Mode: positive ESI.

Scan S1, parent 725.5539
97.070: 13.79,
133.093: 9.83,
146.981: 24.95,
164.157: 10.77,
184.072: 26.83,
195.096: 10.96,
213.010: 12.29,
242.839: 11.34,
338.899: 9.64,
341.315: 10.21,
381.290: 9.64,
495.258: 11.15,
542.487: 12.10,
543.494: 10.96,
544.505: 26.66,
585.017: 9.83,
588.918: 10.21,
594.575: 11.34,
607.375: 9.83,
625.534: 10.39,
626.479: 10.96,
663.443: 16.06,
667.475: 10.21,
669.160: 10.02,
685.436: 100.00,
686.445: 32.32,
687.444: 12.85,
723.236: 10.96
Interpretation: Ion formula probably C41H78N2O6P+. A better scan would help confirm this. Some main peaks are unassigned, so the spectrum may be mixed. Elutes at 9.1 min.

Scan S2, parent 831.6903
52.074: 4.70,
118.970: 4.86,
124.086: 4.54,
135.148: 5.80,
146.981: 5.80,
165.111: 5.01,
166.101: 5.01,
184.074: 100.00,
185.075: 12.14,
233.225: 5.09 C17H29+,
235.800: 5.17,
260.172: 4.23,
264.269: 13.46 C18H34N+,
265.276: 7.13,
283.004: 5.17,
283.994: 6.58,
412.939: 4.31,
423.389: 4.46,
579.515: 4.93,
630.619: 5.33 C42H80NO2+,
649.632: 6.34 C46H81O+,
688.626: 4.70 C44H82NO4+,
689.663: 7.13,
810.712: 5.09,
814.675: 5.80 C47H93NO7P+ (NH3 lost),
820.486: 4.31,
829.669: 5.56,
831.692: 12.21 C47H96N2O7P+ precursor
Interpretation: Ion formula probably C47H96N2O7P+. A better scan would help confirm this. Elutes at 9.4 min.

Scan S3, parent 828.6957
71.949: 7.26,
86.100: 9.60,
87.052: 7.65,
167.109: 8.17,
175.102: 7.14,
184.073: 100.00,
185.076: 16.09,
252.269: 8.56 C17H34N+,
264.267: 8.30 C18H34N+,
265.260: 8.43,
266.991: 7.26,
306.987: 15.31,
333.973: 6.87,
385.385: 6.49 C28H49+,
464.963: 6.49,
575.495: 7.01,
591.574: 8.30,
618.613: 10.12,
619.623: 9.34,
630.619: 8.82,
631.632: 6.87,
632.638: 7.65,
648.621: 9.86,
660.592: 8.17,
687.651: 10.38,
689.644: 11.29,
766.564: 7.53,
810.692: 11.93 C47H93N3O5P+ (H2O lost)
Interpretation: C47H95N3O6P+; most likely C47H91N2O6P as [M+NH4]+. No structure assigned. Elutes at 9.8 min.

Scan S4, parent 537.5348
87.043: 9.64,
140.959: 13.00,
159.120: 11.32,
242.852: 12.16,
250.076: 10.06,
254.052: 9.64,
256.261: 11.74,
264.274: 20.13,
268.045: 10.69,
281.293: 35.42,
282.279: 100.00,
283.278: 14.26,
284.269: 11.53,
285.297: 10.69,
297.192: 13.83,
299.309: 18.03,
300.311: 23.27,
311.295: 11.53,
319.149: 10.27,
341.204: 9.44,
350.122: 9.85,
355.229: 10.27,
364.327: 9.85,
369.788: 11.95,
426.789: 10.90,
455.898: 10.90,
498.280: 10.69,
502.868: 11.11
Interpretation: Ion formula probably C34H69N2O2+. Elutes at 9.8 min.

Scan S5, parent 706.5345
81.072: 6.52,
87.045: 6.95 C4H7O2+,
101.062: 6.63,
104.102: 8.02,
125.001: 6.95,
157.110: 6.52,
184.075: 100.00,
185.074: 20.96,
186.074: 12.08,
190.904: 6.84,
200.861: 5.77,
252.243: 5.67,
340.298: 5.67 C24H38N+,
369.788: 5.35,
400.718: 4.92,
449.297: 4.92,
549.475: 5.13,
563.508: 7.92 C36H67O4+,
565.517: 5.56 C36H69O4+,
565.555: 4.92 C37H73O3+,
605.550: 6.74,
607.401: 4.92,
608.392: 6.52,
663.457: 8.66,
665.463: 8.45,
669.016: 5.03,
704.626: 5.67,
706.543: 7.06 C38H77NO8P+ precursor
Interpretation: Ion formula probably C38H77NO8P+. Likely class: Glycerophospholipids. Elutes at 9.8 min.

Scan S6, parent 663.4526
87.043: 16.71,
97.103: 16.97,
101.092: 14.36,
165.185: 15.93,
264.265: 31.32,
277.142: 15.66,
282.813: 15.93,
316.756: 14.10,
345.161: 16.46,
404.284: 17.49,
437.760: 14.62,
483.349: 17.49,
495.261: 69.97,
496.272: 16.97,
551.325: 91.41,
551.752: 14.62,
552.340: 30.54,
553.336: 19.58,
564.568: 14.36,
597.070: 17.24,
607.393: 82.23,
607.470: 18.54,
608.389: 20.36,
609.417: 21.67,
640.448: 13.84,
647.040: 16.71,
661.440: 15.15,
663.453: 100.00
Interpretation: [M+H]+ of C42H63O4P; a weak lead is Tris(2,4-di-tert-butylphenyl)phosphate, CC(C)(C)c1ccc(OP(=O)(Oc2ccc(C(C)(C)C)cc2C(C)(C)C)Oc2ccc(C(C)(C)C)cc2C(C)(C)C)c(C(C)(C)C)c1 or something close to it. Elutes at 9.9 min.

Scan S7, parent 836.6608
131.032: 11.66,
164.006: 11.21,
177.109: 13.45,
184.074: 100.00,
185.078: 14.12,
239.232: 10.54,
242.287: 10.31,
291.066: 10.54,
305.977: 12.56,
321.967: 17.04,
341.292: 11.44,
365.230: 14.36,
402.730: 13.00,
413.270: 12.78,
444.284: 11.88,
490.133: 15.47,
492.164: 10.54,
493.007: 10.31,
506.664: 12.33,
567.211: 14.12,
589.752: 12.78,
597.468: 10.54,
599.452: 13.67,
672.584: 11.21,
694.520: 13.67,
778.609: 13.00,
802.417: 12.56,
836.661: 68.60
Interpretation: Ion formula probably C49H91NO7P+. A better scan would help confirm this. Elutes at 10.0 min.

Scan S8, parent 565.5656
121.102: 5.86 C9H13+,
160.903: 4.83,
169.163: 5.39,
175.099: 5.67,
199.994: 5.11,
219.025: 5.95,
224.823: 4.74,
232.982: 5.76,
239.146: 5.58,
281.295: 12.63 C18H37N2+,
282.280: 74.80 C18H36NO+,
282.344: 6.13,
283.279: 27.42,
284.295: 5.30 C18H38NO+,
296.788: 5.95,
299.307: 21.09 C18H39N2O+,
300.314: 11.43,
309.323: 13.38,
310.192: 5.58,
310.311: 100.00 C20H40NO+,
311.316: 28.54,
327.336: 17.85 C20H43N2O+,
328.336: 5.20,
339.082: 5.39,
375.837: 5.20,
394.926: 5.95,
465.378: 4.74,
565.559: 6.60
Interpretation: [M+H]+ of C36H72N2O2; probably N-[2-(hexadecanoylamino)ethyl]octadecanamide, CCCCCCCCCCCCCCCCCC(=O)NCCNC(=O)CCCCCCCCCCCCCCC or a near isomer. Likely class: Fatty Acyls. Elutes at 10.1 min.
Ranked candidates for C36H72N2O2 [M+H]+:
- N-[2-(hexadecanoylamino)ethyl]octadecanamide, CCCCCCCCCCCCCCCCCC(=O)NCCNC(=O)CCCCCCCCCCCCCCC: 0.74
- something else: 0.26

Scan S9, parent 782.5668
105.108: 7.68,
120.046: 6.92 C7H6NO+,
146.982: 21.25,
161.153: 8.45 C9H21O2+,
165.919: 6.53,
182.998: 9.47,
184.074: 100.00,
185.076: 6.66,
186.123: 9.47,
203.130: 9.09 C10H19O4+,
233.222: 9.99,
303.213: 9.99 C23H27+,
341.204: 7.68,
364.718: 6.66,
399.251: 7.94,
402.822: 7.43,
497.276: 6.53,
533.072: 7.04,
559.520: 7.30,
597.484: 10.88,
599.578: 7.43 C41H75O2+,
607.514: 7.30,
645.503: 6.66 C40H70O4P+,
721.485: 13.70,
722.484: 11.91,
725.513: 7.04 C41H74O8P+ (C3H7N lost),
780.539: 16.52,
782.576: 9.34 C44H81NO8P+ precursor
Interpretation: Likely the lipid PC 36:4 (C44H80NO8P, [M+H]+). Elutes at 10.2 min.

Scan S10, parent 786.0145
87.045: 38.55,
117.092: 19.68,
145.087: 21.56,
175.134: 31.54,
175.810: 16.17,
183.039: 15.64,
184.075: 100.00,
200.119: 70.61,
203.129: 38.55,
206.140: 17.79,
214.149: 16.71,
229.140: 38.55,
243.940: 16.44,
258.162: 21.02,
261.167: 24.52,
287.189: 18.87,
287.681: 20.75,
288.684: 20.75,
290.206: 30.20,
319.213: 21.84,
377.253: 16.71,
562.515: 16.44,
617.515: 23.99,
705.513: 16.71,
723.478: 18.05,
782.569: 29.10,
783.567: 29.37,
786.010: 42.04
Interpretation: Low-mass fragments fit 117.092 C6H13O2+, 87.045 C4H7O2+. No confident formula. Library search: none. Elutes at 10.3 min.

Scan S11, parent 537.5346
102.925: 3.24,
194.886: 3.45,
205.084: 3.29,
238.068: 3.56,
253.043: 3.95,
254.045: 3.02,
254.242: 3.07,
254.976: 3.07,
256.262: 5.54 C16H34NO+,
264.270: 8.17 C18H34N+,
281.296: 11.41 C18H37N2+,
282.058: 3.13,
282.280: 100.00 C18H36NO+,
283.283: 34.94,
284.282: 4.44,
299.306: 17.82 C18H39N2O+,
299.343: 3.95,
300.309: 7.35,
309.106: 10.59,
309.325: 3.07,
311.291: 4.44,
318.798: 3.13,
365.173: 7.62,
419.228: 3.24,
485.248: 3.02,
499.276: 7.62,
535.052: 3.02
Interpretation: C34H69N2O2+; most likely C34H68N2O2 as [M+H]+. No structure assigned. A better scan would help confirm this. Elutes at 10.4 min.
Ranked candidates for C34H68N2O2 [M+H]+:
- N-[2-(hexadecanoylamino)ethyl]hexadecanamide, CCCCCCCCCCCCCCCC(=O)NCCNC(=O)CCCCCCCCCCCCCCC: 0.24
- something else: 0.76

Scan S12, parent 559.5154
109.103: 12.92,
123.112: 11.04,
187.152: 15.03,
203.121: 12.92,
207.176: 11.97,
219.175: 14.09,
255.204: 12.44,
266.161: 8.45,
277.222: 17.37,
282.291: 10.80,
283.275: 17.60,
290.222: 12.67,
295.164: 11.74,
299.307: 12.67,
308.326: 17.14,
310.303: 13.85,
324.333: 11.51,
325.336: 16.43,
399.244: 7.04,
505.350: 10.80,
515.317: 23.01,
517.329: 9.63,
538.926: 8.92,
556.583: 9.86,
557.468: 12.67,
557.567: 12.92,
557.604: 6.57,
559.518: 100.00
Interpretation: Ion formula probably C34H68N2NaO2+. Another ion of the same compound would help confirm this. Elutes at 10.4 min.

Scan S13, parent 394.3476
112.894: 5.23,
119.067: 4.68,
119.085: 5.55 C9H11+,
125.072: 7.19,
133.093: 6.10,
134.098: 56.10 C9H12N+,
135.097: 6.54,
139.037: 5.66,
184.887: 10.89,
191.105: 4.57,
206.206: 7.62,
224.138: 6.43,
261.257: 5.99 C19H33+,
269.126: 5.34,
282.217: 5.01,
322.206: 5.12,
322.251: 12.42 C23H32N+ (C5H12 lost),
323.261: 9.48,
326.298: 5.23,
328.982: 4.46,
331.775: 7.08,
335.205: 5.55,
338.273: 5.77,
364.255: 6.54,
374.193: 6.86,
377.287: 4.25,
386.888: 6.32,
394.347: 100.00 C28H44N+ precursor
Interpretation: Ion formula probably C28H44N+. Likely class: Benzene and substituted derivatives. Elutes at 10.5 min.
Ranked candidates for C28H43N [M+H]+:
- DODPA, CC(C)(C)CC(C)(C)c1ccc(Nc2ccc(C(C)(C)CC(C)(C)C)cc2)cc1: 0.19
- something else: 0.81

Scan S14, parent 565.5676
83.087: 5.97 C6H11+,
106.969: 7.41,
178.820: 6.45,
210.147: 6.21 C12H20NO2+,
216.163: 6.93,
222.979: 10.52,
227.925: 6.21,
261.322: 6.09,
278.093: 6.33,
279.843: 6.09,
281.293: 25.10 C18H37N2+,
282.235: 6.57,
282.278: 100.00 C18H36NO+,
283.281: 51.12,
284.306: 7.65,
299.308: 56.49,
300.306: 14.33,
301.312: 5.97,
304.304: 5.85,
304.335: 8.12,
309.329: 27.37 C20H41N2+,
310.309: 99.17 C20H40NO+,
310.942: 6.45,
311.315: 40.01,
313.323: 5.97 C19H41N2O+,
327.336: 39.89 C20H43N2O+,
327.372: 10.87 C21H47N2+,
551.785: 6.81
Interpretation: Ion formula probably C36H73N2O2+. Elutes at 10.8 min.
Ranked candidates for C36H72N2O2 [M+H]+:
- N-[2-(hexadecanoylamino)ethyl]octadecanamide, CCCCCCCCCCCCCCCCCC(=O)NCCNC(=O)CCCCCCCCCCCCCCC: 0.20
- N-[4-(hexadecanoylamino)butyl]hexadecanamide, CCCCCCCCCCCCCCCC(=O)NCCCCNC(=O)CCCCCCCCCCCCCCC: 0.11
- something else: 0.69

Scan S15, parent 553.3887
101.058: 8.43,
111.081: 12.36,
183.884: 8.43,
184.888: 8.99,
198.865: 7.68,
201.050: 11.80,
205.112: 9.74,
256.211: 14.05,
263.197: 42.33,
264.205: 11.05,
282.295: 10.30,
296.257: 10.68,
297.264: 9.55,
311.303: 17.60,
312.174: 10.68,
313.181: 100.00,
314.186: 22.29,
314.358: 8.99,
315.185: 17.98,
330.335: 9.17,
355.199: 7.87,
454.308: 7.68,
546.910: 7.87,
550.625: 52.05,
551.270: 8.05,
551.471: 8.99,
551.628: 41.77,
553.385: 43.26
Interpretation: Ion formula probably C30H58NaO5S+. A better scan would help confirm this. Elutes at 10.9 min.

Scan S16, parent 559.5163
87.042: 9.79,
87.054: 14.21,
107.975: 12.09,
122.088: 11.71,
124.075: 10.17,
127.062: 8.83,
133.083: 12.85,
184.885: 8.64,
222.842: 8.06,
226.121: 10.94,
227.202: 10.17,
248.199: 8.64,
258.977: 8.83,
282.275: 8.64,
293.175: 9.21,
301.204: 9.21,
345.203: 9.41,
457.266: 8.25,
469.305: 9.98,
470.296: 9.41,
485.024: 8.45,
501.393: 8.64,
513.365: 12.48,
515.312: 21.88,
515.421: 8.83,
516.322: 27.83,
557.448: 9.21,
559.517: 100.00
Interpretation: Ion formula probably C34H68N2NaO2+. Another ion of the same compound would help confirm this. Elutes at 11.0 min.

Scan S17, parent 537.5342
117.957: 5.70,
146.940: 6.36,
150.099: 5.59,
184.891: 6.03,
186.897: 8.22,
216.061: 5.70,
255.245: 6.47 C15H31N2O+,
256.256: 5.81,
256.297: 5.48,
257.272: 6.25,
264.265: 10.53,
265.279: 5.15,
280.876: 8.00,
281.294: 24.67 C18H37N2+,
282.279: 100.00 C18H36NO+,
283.280: 29.27,
284.291: 5.48,
299.306: 30.71 C18H39N2O+,
299.348: 6.47,
300.307: 11.73,
310.313: 5.59,
317.163: 5.70,
336.805: 10.53,
379.782: 5.81,
398.795: 6.25,
413.003: 5.48,
471.785: 5.81,
517.337: 5.81
Interpretation: C34H69N2O2+; most likely C34H68N2O2 as [M+H]+. No structure assigned. Likely class: Fatty Acyls. Elutes at 11.0 min.
Ranked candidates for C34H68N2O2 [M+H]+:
- N-[2-(hexadecanoylamino)ethyl]hexadecanamide, CCCCCCCCCCCCCCCC(=O)NCCNC(=O)CCCCCCCCCCCCCCC: 0.38
- 2-hexyl-N-[2-(2-hexyldecanoylamino)ethyl]decanamide, CCCCCCCCC(CCCCCC)C(=O)NCCNC(=O)C(CCCCCC)CCCCCCCC: 0.05
- something else: 0.57

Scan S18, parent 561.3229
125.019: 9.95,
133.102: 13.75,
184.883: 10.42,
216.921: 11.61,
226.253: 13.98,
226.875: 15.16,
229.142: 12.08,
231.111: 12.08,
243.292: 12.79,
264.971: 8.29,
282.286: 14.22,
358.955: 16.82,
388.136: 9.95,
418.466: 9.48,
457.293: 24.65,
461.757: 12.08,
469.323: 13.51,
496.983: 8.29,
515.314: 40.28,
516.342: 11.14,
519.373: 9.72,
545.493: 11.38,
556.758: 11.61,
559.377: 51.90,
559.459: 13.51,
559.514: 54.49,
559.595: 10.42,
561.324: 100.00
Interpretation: Mass differences fit CH2O2 to 515.314. Low-mass fragments fit 133.102 C10H13+. No confident formula. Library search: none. Elutes at 12.1 min.

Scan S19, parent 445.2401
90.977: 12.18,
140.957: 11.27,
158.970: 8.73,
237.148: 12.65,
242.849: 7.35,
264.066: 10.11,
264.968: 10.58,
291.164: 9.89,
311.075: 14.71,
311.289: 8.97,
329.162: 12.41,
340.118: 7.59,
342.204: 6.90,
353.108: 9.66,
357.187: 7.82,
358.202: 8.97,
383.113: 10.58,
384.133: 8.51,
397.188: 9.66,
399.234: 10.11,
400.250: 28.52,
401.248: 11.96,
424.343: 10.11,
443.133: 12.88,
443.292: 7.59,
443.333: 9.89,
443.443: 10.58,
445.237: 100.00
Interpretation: Mass differences fit CO2 to 401.248, CH2O2 to 399.234. No confident formula. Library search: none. Elutes at 12.3 min.

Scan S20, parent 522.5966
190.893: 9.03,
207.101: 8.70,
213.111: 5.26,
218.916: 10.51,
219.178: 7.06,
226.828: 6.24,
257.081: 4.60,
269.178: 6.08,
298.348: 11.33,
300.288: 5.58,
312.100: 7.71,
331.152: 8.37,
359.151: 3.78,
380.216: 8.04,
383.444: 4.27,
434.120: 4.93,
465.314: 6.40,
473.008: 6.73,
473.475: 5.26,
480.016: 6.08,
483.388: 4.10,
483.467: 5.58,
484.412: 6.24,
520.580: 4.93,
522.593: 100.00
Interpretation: Ion formula probably C36H76N+. Elutes at 12.3 min.

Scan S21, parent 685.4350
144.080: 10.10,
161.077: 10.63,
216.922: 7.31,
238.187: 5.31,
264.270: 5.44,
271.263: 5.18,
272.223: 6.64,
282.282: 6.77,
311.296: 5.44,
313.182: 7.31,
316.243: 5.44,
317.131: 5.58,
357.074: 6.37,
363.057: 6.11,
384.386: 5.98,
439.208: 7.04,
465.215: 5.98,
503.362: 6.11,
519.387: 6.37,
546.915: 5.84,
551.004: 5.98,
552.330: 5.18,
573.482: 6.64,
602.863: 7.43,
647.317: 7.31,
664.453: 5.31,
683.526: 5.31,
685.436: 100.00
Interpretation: Ion formula C42H63NaO4P+; adduct and structure open. Another ion of the same compound would help confirm this. Elutes at 12.8 min.

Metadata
Mass spectrometer: maXis
Run type: blank
Project: CF Strains ASM Media
Repository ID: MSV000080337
